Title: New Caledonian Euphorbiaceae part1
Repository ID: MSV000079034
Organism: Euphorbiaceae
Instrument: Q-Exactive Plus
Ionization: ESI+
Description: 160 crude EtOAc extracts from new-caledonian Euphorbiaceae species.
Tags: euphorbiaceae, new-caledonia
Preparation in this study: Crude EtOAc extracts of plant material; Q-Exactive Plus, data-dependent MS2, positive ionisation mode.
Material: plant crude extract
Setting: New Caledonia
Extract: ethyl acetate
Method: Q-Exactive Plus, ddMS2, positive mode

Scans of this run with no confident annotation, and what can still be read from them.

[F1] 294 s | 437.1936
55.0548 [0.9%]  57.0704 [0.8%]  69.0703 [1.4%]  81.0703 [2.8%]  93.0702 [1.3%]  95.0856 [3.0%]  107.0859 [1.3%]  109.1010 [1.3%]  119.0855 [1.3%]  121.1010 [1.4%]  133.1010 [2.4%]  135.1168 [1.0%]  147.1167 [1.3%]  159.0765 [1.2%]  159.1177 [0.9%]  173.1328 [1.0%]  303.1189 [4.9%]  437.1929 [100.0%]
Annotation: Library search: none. No formula scored well. Fragments with one fitting formula: 173.1328 C13H17+, 159.1177 C12H15+, 159.0765 C6H11N2O3+, 147.1167 C11H15+, 119.0855 C9H11+, 109.1010 C8H13+, 107.0859 C8H11+, 95.0856 C7H11+, 93.0702 C7H9+, 81.0703 C6H9+, 69.0703 C5H9+, 57.0704 C4H9+, 55.0548 C4H7+.

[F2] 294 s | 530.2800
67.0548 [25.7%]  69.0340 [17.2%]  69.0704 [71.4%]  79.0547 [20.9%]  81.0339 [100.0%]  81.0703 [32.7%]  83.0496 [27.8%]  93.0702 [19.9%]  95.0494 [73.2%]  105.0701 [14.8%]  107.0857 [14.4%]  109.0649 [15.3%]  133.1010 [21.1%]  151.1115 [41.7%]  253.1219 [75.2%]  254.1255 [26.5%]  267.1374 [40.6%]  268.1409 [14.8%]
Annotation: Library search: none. No formula scored well. Fragments with one fitting formula: 109.0649 C7H9O+, 107.0857 C8H11+, 105.0701 C8H9+, 95.0494 C6H7O+, 93.0702 C7H9+, 83.0496 C5H7O+, 81.0703 C6H9+, 81.0339 C5H5O+, 79.0547 C6H7+, 69.0704 C5H9+, 69.0340 C4H5O+, 67.0548 C5H7+.

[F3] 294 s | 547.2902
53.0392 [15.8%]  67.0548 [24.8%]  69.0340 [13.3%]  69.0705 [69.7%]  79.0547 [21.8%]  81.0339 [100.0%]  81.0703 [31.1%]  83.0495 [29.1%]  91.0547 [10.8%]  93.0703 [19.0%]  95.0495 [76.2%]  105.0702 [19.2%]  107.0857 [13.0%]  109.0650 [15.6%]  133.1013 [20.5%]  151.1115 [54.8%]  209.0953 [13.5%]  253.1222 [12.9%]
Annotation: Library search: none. No formula scored well. Fragments with one fitting formula: 109.0650 C7H9O+, 107.0857 C8H11+, 105.0702 C8H9+, 95.0495 C6H7O+, 93.0703 C7H9+, 91.0547 C7H7+, 83.0495 C5H7O+, 81.0703 C6H9+, 81.0339 C5H5O+, 79.0547 C6H7+, 69.0705 C5H9+, 69.0340 C4H5O+, 67.0548 C5H7+, 53.0392 C4H5+.

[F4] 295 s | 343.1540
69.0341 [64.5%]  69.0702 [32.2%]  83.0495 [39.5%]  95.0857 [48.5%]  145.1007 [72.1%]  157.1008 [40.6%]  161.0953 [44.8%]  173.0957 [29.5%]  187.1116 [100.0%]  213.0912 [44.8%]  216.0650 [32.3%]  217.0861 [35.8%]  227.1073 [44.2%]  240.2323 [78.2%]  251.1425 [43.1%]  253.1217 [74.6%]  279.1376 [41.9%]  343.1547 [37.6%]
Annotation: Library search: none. No formula scored well. Fragments with one fitting formula: 95.0857 C7H11+, 83.0495 C5H7O+, 69.0702 C5H9+, 69.0341 C4H5O+.

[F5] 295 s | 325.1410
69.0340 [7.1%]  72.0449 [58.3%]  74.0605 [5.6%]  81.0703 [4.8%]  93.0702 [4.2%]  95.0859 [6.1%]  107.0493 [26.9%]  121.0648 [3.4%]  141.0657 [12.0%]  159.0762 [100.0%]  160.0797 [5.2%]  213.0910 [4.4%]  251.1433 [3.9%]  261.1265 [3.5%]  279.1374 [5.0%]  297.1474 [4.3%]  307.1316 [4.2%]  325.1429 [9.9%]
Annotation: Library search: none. No formula scored well. Fragments with one fitting formula: 159.0762 C6H11N2O3+, 141.0657 C6H9N2O2+, 107.0493 C7H7O+, 95.0859 C7H11+, 74.0605 C3H8NO+, 72.0449 C3H6NO+, 69.0340 C4H5O+.

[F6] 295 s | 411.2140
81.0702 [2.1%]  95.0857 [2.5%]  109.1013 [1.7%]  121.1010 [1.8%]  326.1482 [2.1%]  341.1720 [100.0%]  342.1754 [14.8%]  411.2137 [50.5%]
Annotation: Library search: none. No formula scored well.

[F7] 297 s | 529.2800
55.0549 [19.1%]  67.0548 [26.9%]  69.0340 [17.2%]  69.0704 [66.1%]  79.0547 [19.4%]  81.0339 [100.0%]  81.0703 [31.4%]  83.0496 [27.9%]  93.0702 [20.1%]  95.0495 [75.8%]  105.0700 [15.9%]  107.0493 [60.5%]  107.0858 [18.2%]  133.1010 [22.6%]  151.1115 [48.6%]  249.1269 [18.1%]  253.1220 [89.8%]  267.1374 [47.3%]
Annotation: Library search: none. No formula scored well. Fragments with one fitting formula: 107.0858 C8H11+, 107.0493 C7H7O+, 105.0700 C8H9+, 95.0495 C6H7O+, 93.0702 C7H9+, 83.0496 C5H7O+, 81.0703 C6H9+, 81.0339 C5H5O+, 79.0547 C6H7+, 69.0704 C5H9+, 69.0340 C4H5O+, 67.0548 C5H7+, 55.0549 C4H7+.

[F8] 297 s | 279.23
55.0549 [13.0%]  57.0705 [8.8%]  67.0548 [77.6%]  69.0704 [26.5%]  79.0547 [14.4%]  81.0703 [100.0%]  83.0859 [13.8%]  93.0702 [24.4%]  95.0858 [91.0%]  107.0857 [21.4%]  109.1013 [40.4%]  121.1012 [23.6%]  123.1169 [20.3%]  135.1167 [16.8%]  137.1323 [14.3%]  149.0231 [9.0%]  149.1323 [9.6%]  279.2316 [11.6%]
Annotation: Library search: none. No formula scored well. Fragments with one fitting formula: 149.1323 C11H17+, 137.1323 C10H17+, 123.1169 C9H15+, 83.0859 C6H11+, 79.0547 C6H7+, 69.0704 C5H9+, 67.0548 C5H7+, 57.0705 C4H9+, 55.0549 C4H7+.

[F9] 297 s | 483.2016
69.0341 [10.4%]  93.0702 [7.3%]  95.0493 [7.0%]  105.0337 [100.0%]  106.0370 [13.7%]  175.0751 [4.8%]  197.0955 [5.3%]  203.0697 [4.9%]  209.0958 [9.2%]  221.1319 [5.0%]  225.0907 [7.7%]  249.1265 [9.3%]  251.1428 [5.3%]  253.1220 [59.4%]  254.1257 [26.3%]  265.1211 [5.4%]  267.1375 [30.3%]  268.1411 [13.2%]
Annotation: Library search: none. No formula scored well. Fragments with one fitting formula: 95.0493 C6H7O+, 93.0702 C7H9+, 69.0341 C4H5O+.

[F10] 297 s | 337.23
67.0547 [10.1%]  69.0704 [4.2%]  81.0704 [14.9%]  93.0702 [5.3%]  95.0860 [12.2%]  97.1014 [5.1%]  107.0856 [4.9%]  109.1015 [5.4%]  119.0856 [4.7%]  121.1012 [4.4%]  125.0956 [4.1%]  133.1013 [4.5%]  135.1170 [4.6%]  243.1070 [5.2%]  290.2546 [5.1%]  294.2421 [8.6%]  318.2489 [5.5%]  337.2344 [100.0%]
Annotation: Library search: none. No formula scored well. Fragments with one fitting formula: 119.0856 C9H11+, 109.1015 C8H13+, 107.0856 C8H11+, 97.1014 C7H13+, 95.0860 C7H11+, 93.0702 C7H9+, 81.0704 C6H9+, 69.0704 C5H9+, 67.0547 C5H7+.

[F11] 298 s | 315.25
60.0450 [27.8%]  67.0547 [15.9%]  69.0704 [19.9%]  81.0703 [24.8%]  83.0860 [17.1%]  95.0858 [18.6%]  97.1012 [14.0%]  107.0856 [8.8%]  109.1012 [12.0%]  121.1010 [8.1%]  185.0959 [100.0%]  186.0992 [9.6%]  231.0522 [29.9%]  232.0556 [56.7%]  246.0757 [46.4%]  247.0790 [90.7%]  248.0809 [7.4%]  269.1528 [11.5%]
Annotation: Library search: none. No formula scored well. Fragments with one fitting formula: 109.1012 C8H13+, 107.0856 C8H11+, 97.1012 C7H13+, 95.0858 C7H11+, 83.0860 C6H11+, 81.0703 C6H9+, 69.0704 C5H9+, 67.0547 C5H7+, 60.0450 C2H6NO+.

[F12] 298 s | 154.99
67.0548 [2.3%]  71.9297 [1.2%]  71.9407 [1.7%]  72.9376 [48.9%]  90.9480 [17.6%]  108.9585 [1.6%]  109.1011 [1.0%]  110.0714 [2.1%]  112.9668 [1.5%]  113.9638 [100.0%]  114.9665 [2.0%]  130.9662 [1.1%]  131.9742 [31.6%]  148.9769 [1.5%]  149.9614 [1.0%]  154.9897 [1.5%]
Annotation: Likely inorganic or metal-containing ion. Confidence 0.80.

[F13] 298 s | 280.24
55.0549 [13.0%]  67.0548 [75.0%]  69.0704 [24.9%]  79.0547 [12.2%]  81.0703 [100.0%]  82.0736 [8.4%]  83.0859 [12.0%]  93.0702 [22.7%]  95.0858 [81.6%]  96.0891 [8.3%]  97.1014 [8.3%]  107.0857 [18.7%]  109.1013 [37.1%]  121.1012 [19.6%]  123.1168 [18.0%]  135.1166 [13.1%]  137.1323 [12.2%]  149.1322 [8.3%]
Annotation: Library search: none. No formula scored well. Fragments with one fitting formula: 149.1322 C11H17+, 137.1323 C10H17+, 123.1168 C9H15+, 109.1013 C8H13+, 107.0857 C8H11+, 97.1014 C7H13+, 95.0858 C7H11+, 93.0702 C7H9+, 83.0859 C6H11+, 81.0703 C6H9+, 79.0547 C6H7+, 69.0704 C5H9+, 67.0548 C5H7+, 55.0549 C4H7+.

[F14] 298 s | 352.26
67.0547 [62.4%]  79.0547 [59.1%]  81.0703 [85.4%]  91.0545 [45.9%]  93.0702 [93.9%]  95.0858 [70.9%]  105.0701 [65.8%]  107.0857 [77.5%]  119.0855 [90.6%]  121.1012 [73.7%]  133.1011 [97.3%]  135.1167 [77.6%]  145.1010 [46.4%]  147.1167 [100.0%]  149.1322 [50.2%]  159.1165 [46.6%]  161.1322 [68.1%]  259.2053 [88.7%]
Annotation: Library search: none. No formula scored well. Fragments with one fitting formula: 161.1322 C12H17+, 159.1165 C12H15+, 149.1322 C11H17+, 147.1167 C11H15+, 145.1010 C11H13+, 119.0855 C9H11+, 107.0857 C8H11+, 105.0701 C8H9+, 95.0858 C7H11+, 93.0702 C7H9+, 91.0545 C7H7+, 81.0703 C6H9+, 79.0547 C6H7+, 67.0547 C5H7+.

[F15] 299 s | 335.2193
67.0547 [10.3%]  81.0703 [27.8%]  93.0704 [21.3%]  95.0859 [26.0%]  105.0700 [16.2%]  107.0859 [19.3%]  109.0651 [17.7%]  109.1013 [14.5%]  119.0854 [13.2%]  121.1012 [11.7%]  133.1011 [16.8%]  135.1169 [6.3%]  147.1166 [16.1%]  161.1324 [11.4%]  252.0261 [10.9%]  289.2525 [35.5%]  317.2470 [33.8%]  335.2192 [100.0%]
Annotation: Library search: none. No formula scored well. Fragments with one fitting formula: 119.0854 C9H11+, 109.1013 C8H13+, 109.0651 C7H9O+, 107.0859 C8H11+, 105.0700 C8H9+, 95.0859 C7H11+, 93.0704 C7H9+, 81.0703 C6H9+, 67.0547 C5H7+.
